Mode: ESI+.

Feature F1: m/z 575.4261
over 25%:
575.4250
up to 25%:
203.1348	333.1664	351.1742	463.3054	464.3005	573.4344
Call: Ion formula probably C33H60NaO6+. A better scan would help confirm this. Elutes at 11.1 min.

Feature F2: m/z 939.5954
over 25%:
939.5930
up to 25%:
163.1120 [C11H15O+]	219.1741 [C15H23O+]	220.1758	221.1734 [C11H25O4+]	255.1571	415.1745 [C23H27O7+]	416.1747	417.1717 [C17H30NaO10+]	418.1786	421.2556	471.2364	472.1812	472.2389 [C34H32O2+•]	473.2510	474.2471	527.2965	528.3026 [C29H45NaO7+•]	563.2237	564.2453	584.3671	605.4074	619.2875	629.5652 [C45H73O+]	639.4193 [C37H60NaO7+]	640.4280	659.3592 [C40H51O8+]	661.4172 [C43H58NaO4+]	662.4138	732.4340	749.4371 [C46H62NaO7+]	750.4362	805.4760	935.6418	936.6320	937.5883
Call: Tentatively CC(C)(C)c1cc(CCC(=O)OCC(CO)(COC(=O)CCc2cc(C(C)(C)C)c(O)c(C(C)(C)C)c2)COC(=O)CCc2cc(C(C)(C)C)c(O)c(C(C)(C)C)c2)cc(C(C)(C)C)c1O or a related isomer (C56H84O10, [M+Na]+). A better scan would help confirm this. Confidence 0.51. Elutes at 10.1 min.
Possible structures for C56H84O10 [M+Na]+ (probability): CC(C)(C)c1cc(CCC(=O)OCC(CO)(COC(=O)CCc2cc(C(C)(C)C)c(O)c(C(C)(C)C)c2)COC(=O)CCc2cc(C(C)(C)C)c(O)c(C(C)(C)C)c2)cc(C(C)(C)C)c1O, p=31%; COCC(COC(=O)CCc1cc(C(C)C)c(O)c(C(C)(C)C)c1)(COC(=O)CCc1cc(C(C)(C)C)c(O)c(C(C)(C)C)c1)COC(=O)CCc1cc(C(C)(C)C)c(O)c(C(C)(C)C)c1, p=5%; something else, p=64%

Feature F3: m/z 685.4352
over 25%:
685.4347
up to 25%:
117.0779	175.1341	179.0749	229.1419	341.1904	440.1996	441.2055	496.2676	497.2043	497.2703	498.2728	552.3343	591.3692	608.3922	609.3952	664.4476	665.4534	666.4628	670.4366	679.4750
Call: Ion formula probably C42H63NaO4P+. Elutes at 11.7 min.

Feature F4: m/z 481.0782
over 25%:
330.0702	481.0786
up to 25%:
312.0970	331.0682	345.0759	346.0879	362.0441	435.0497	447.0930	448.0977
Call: No formula scored well. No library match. Elutes at 4.0 min.

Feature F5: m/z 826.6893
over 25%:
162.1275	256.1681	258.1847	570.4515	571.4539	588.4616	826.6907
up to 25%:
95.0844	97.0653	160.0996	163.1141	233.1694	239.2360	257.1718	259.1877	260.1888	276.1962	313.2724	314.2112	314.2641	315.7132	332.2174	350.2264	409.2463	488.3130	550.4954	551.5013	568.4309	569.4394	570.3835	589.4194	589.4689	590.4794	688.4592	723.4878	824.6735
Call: By mass alone: 162.1275 C11H16N+, 97.0653 C6H9O+, 95.0844 C7H11+. No formula scored well. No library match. Elutes at 12.2 min.

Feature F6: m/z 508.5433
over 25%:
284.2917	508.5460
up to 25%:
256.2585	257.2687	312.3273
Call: Ion formula probably C34H70NO+. Elutes at 12.3 min.

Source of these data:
Species named by the depositors: Alcyonacea
Instrument: maXis 4G
Preparation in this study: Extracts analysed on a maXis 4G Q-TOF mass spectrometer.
Method: maXis 4G, LC-MS/MS
Study: SIO coral
Tags: coral
